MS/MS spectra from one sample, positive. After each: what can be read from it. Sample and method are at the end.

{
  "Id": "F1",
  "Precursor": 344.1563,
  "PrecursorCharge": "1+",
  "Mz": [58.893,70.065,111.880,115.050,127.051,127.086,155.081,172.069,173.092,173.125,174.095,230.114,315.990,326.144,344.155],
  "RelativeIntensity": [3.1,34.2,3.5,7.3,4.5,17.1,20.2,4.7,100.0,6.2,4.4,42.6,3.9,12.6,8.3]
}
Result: Fragments: 230.114 C9H16N3O4+, 173.092 C7H13N2O3+, 155.081 C7H11N2O2+, 70.065 C4H8N+. [M+H]+ of C13H21N5O6; a weak lead is NCC(=O)NCC(=O)NCC(=O)N1CCCC1C(=O)NCC(=O)O or something close to it. Likely class: Polypeptides. Confidence 0.53. tR 1.3 min.
Structure candidates for C13H21N5O6 [M+H]+, most likely first: NCC(=O)NCC(=O)NCC(=O)N1CCCC1C(=O)NCC(=O)O (53%); NCC(=O)NCC(=O)NCC(=O)NCC(=O)N1CCCC1C(=O)O (6%); other (41%)

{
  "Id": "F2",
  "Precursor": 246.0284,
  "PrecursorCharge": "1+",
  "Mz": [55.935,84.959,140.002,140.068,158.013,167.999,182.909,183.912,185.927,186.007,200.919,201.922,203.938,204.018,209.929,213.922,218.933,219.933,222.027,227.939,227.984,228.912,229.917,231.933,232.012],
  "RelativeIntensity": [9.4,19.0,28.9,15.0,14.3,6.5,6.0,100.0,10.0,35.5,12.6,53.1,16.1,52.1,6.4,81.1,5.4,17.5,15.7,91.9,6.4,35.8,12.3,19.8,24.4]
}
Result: Reads as inorganic or metal-containing ion. Confidence 0.80. tR 1.4 min.

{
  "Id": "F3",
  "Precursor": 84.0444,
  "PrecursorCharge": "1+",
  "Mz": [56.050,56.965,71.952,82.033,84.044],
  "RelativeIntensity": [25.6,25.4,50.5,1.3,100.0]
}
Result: Ion formula C4H6NO+; adduct and structure open. Another ion of the same compound would help confirm this. tR 1.3 min.

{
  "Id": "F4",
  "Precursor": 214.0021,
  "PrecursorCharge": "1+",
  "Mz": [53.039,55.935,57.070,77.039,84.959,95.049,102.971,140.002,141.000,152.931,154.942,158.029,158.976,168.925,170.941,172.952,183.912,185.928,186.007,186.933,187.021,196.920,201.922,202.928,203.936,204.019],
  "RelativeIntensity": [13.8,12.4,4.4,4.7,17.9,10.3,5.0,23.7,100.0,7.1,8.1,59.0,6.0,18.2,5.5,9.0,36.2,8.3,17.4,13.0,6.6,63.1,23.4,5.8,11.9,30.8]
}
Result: Mass differences fit CO to 186.007, C2H2O3 to 140.002, C5H7NO3 to 84.959. tR 1.3 min.

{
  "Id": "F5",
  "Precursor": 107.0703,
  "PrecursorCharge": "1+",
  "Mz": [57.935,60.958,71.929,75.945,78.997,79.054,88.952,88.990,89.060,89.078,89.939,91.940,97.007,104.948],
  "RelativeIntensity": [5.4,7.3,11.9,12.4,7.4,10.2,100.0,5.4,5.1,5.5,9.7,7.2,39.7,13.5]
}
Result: Tentative composition C4H11O3+. The call may need more than this one scan. Some main peaks are unassigned, so the spectrum may be mixed. tR 1.4 min.

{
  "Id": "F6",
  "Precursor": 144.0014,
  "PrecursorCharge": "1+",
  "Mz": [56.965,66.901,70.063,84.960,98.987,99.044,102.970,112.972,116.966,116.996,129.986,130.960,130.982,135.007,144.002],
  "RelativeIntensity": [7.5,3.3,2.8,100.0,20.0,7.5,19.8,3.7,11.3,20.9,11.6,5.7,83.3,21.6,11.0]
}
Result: Reads as inorganic or metal-containing ion. Confidence 0.80. tR 1.4 min.

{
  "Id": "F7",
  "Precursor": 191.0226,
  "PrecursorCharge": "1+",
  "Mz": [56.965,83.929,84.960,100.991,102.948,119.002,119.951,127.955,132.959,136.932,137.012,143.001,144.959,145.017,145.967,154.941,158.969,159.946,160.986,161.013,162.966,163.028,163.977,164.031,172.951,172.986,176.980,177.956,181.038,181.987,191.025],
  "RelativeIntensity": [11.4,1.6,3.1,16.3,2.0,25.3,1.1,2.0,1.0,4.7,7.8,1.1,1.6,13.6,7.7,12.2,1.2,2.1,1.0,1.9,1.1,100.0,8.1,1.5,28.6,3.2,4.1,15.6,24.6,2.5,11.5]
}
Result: Reads as inorganic or metal-containing ion. This scan alone may not settle the call. Confidence 0.78. tR 1.4 min.

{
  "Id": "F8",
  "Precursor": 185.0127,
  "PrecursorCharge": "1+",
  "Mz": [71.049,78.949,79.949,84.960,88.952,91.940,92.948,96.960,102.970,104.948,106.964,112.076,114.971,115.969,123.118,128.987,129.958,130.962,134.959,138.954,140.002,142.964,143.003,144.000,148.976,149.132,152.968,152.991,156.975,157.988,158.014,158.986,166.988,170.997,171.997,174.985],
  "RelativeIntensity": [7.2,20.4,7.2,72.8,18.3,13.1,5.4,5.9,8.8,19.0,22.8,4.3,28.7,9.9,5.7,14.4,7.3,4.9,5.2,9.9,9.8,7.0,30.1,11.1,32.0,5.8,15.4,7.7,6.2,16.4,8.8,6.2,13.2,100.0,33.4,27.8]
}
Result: Reads as inorganic or metal-containing ion. Confidence 0.80. tR 1.4 min.

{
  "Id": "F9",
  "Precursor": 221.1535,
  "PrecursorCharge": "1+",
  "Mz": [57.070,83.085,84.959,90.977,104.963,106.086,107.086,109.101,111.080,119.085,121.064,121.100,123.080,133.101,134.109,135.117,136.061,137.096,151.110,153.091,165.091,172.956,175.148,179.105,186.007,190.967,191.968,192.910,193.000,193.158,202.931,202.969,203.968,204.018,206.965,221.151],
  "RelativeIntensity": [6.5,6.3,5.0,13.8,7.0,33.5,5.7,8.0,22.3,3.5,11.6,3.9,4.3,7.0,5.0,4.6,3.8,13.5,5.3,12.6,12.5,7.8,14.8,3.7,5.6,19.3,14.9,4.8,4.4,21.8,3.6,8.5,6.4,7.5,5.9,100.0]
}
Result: Possibly a dimer of the ion at 111.080. Mass differences fit CO to 193.158, CH2O2 to 175.148, C4H8 to 165.091, C5H8 to 153.091. tR 1.3 min.

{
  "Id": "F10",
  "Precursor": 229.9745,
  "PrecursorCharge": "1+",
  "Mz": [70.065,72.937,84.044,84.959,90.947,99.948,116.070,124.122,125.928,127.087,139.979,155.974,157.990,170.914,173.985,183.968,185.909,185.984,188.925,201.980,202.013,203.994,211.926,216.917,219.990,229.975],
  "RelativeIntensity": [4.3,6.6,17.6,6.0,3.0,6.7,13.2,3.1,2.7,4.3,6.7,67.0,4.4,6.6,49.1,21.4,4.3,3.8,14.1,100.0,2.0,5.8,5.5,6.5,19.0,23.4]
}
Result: Reads as inorganic or metal-containing ion. Confidence 0.80. tR 1.3 min.

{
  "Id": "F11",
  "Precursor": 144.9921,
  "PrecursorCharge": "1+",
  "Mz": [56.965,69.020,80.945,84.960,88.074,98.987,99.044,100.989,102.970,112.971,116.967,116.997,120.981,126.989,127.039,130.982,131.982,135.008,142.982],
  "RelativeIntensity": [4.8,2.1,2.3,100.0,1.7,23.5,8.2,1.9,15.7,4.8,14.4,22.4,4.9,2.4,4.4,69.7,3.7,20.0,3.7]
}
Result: Reads as inorganic or metal-containing ion. Confidence 0.80. tR 1.4 min.

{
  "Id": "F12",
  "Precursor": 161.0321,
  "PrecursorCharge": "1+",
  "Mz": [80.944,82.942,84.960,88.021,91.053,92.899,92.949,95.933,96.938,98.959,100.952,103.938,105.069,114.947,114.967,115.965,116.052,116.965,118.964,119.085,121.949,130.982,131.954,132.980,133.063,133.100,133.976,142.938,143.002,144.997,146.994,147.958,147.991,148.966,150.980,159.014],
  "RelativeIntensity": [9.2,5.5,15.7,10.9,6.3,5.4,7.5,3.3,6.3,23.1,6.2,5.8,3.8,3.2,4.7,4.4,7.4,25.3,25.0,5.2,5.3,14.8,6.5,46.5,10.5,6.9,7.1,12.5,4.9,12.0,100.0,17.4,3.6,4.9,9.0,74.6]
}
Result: Reads as inorganic or metal-containing ion. Confidence 0.80. tR 1.4 min.

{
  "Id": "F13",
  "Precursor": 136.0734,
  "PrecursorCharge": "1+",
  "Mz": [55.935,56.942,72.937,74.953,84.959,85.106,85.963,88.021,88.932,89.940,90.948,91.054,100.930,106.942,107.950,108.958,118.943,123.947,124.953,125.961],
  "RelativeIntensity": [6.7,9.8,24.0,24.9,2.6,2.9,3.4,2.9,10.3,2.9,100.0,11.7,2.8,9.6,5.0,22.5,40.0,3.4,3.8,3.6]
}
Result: Reads as inorganic or metal-containing ion. Confidence 0.80. tR 1.4 min.

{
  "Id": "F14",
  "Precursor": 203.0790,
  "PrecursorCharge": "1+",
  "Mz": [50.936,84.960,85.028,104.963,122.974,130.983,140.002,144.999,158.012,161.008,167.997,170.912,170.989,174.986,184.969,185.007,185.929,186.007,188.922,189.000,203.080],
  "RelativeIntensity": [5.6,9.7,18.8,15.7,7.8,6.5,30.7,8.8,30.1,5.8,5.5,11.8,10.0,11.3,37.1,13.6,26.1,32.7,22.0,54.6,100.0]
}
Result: Tentative composition C9H12N2NaO2+. Another ion of the same compound would help confirm this. Some main peaks are unassigned, so the spectrum may be mixed. tR 1.3 min.

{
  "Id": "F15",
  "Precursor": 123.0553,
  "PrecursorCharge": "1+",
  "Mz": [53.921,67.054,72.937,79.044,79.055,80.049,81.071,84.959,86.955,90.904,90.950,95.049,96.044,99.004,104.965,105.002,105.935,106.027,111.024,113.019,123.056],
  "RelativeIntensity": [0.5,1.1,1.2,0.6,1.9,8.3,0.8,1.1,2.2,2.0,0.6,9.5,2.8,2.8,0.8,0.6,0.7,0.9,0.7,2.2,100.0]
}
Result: Fragment formulas: 96.044 C5H6NO+, 80.049 C5H6N+, 67.054 C5H7+. Ion formula C6H7N2O+; adduct and structure open. tR 1.4 min.

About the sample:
Source: Mus musculus
Acquired on: Q Exactive HF
Material: pancreatic islets
Data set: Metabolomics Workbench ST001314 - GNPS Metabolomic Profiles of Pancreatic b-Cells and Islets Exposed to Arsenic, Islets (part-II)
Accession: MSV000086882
